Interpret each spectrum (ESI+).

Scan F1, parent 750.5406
390.2528:100 364.2386:27 361.2483:26[C19H38O4P+] 732.4973:16 387.2822:14 609.5250:5[C41H69O3+]
Annotation?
A weak lead: PE 38:4, C43H78NO8P, [M+H-H2O]+. This scan alone may not settle the call. Estimated probability 0.67. Retention time: 1212 s.

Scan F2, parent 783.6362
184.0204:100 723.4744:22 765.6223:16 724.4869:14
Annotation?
Ion formula probably C45H88N2O6P+. This scan alone may not settle the call. Some main peaks are unassigned, so the spectrum may be mixed. Retention time: 1239 s.

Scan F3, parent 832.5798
649.5170:100 146.9818:45[C2H5NaO4P+] 627.5345:17 773.5093:14[C43H75NaO8P+ (loss of C3H9N)] 341.3049:8[C21H41O3+] 489.2377:5[C25H39NaO6P+]
Annotation?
A weak lead: PC 38:4, C46H84NO8P, [M+Na]+. Estimated probability 0.50. Retention time: 1245 s.

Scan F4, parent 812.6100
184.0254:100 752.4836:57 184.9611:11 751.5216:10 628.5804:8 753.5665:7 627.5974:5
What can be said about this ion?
Ion formula probably C46H87NO8P+. This scan alone may not settle the call. Retention time: 1251 s.

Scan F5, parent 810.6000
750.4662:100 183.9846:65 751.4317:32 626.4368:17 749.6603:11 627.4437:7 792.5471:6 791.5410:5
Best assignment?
Ion formula probably C46H85NO8P+. Some main peaks are unassigned, so the spectrum may be mixed. Retention time: 1262 s.

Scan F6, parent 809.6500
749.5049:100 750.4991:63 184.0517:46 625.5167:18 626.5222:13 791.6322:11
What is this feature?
Ion formula probably C47H90N2O6P+. This scan alone may not settle the call. Some main peaks are unassigned, so the spectrum may be mixed. Retention time: 1264 s.

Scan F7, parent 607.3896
495.2656:100[C30H40O4P+] 551.3283:28[C34H48O4P+ (loss of C4H8)] 439.2031:21[C26H32O4P+]
Best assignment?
Ion C38H56O4P+, likely [M+H]+ of C38H55O4P; structure open. Estimated probability 0.88. Retention time: 1266 s.
Candidates for C38H55O4P [M+H]+, with the chance of each: CC(C)(C)c1ccc(OP(=O)(Oc2ccc(C(C)(C)C)cc2C(C)(C)C)Oc2ccc(C(C)(C)C)cc2C(C)(C)C)cc1 (in silico): 0.16 | (2-tert-butylphenyl) bis(2,4-ditert-butylphenyl) phosphate, CC(C)(C)c1ccc(OP(=O)(Oc2ccccc2C(C)(C)C)Oc2ccc(C(C)(C)C)cc2C(C)(C)C)c(C(C)(C)C)c1: 0.04 | none of these: 0.80

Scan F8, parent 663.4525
608.4000:100[C38H57O4P+•] 552.3497:19 607.5197:16 551.3891:6
What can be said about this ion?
Likely Tris(2,4-di-tert-butylphenyl)phosphate, CC(C)(C)c1ccc(OP(=O)(Oc2ccc(C(C)(C)C)cc2C(C)(C)C)Oc2ccc(C(C)(C)C)cc2C(C)(C)C)c(C(C)(C)C)c1 (C42H63O4P, [M+H]+). This scan alone may not settle the call. Estimated probability 0.78. Retention time: 1268 s.
Candidates for C42H63O4P [M+H]+, with the chance of each: Tris(2,4-di-tert-butylphenyl)phosphate, CC(C)(C)c1ccc(OP(=O)(Oc2ccc(C(C)(C)C)cc2C(C)(C)C)Oc2ccc(C(C)(C)C)cc2C(C)(C)C)c(C(C)(C)C)c1: 0.78 | none of these: 0.22

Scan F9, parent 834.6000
651.5322:100 775.5253:52[C43H77NaO8P+ (loss of C3H9N)] 146.9818:45[C2H5NaO4P+] 834.5989:28[C46H86NNaO8P+ (precursor)] 629.5511:24[C41H73O4+] 184.0733:6
Which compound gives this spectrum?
Ion formula probably C46H86NNaO8P+. Estimated probability 0.59. Retention time: 1285 s.

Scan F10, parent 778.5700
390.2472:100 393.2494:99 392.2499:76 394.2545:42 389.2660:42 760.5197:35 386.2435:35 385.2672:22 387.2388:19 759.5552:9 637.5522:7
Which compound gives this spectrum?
Ion C45H81NO7P+, likely [M+H]+ of C45H80NO7P; structure open. This scan alone may not settle the call. Estimated probability 0.75. Retention time: 1288 s.

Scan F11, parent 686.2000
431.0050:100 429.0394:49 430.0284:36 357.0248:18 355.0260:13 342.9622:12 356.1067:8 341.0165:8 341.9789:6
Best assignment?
Likely siloxane background ion. This scan alone may not settle the call. Estimated probability 0.93. Retention time: 1289 s.

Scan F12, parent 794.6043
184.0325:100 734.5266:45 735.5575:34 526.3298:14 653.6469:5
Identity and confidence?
Ion formula probably C46H85NO7P+. Retention time: 1291 s.

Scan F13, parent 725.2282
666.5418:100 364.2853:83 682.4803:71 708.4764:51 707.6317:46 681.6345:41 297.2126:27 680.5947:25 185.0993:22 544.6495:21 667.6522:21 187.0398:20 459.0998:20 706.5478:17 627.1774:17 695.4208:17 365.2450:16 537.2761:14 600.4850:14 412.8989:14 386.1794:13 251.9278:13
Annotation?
Ion formula probably C33H41O18+. This scan alone may not settle the call. Some main peaks are unassigned, so the spectrum may be mixed. Retention time: 1294 s.

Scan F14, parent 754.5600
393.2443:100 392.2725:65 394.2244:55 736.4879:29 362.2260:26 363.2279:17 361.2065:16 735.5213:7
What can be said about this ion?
Formula candidates: C39H81NO10P+ 0.20. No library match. Retention time: 1307 s.

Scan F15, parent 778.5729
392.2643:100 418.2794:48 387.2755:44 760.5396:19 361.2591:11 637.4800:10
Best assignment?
Ion formula probably C45H81NO7P+. Retention time: 1310 s.

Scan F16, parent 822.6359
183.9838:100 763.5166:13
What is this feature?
Ion formula probably C48H89NO7P+. This scan alone may not settle the call. Some main peaks are unassigned, so the spectrum may be mixed. Retention time: 1311 s.

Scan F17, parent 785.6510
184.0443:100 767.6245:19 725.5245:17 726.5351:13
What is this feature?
Ion C45H90N2O6P+, likely [M+H]+ of C45H89N2O6P; structure open. Estimated probability 0.84. Retention time: 1315 s.

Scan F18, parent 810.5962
751.5498:100 750.8391:24 627.5661:22[C40H76NaO3+]
Annotation?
Composition C44H86NNaO8P+; not identified further. This scan alone may not settle the call. Estimated probability 0.93. Retention time: 1317 s.

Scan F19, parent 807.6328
624.5693:100 748.5623:43[C42H80NNaO6P+ (loss of C3H9N)] 146.9818:10[C2H5NaO4P+]
What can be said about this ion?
A weak lead: SM 40:2;O2, C45H89N2O6P, [M+Na]+. Estimated probability 0.51. Retention time: 1320 s.

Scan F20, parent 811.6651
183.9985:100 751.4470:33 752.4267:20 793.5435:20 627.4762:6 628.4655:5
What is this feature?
Ion formula probably C47H92N2O6P+. This scan alone may not settle the call. Retention time: 1326 s.

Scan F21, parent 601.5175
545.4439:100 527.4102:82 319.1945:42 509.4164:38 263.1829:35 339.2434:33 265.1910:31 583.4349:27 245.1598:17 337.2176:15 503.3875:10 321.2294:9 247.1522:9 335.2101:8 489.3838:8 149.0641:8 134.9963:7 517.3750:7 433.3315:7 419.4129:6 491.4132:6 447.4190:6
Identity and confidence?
Ion formula probably C39H69O4+. This scan alone may not settle the call. Some main peaks are unassigned, so the spectrum may be mixed. Retention time: 1342 s.

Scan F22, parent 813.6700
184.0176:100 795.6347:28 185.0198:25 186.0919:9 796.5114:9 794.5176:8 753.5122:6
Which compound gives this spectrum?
Ion formula probably C47H92N2O6P+. What was isolated is the M+2 isotope of that ion. Estimated probability 0.50. Retention time: 1346 s.

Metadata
Organism: Homo sapiens
Mass spectrometer: LTQ Velos ETD
Clinical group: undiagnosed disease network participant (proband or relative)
Material: blood plasma
Method: LC-MS/MS lipidomics, positive mode
Data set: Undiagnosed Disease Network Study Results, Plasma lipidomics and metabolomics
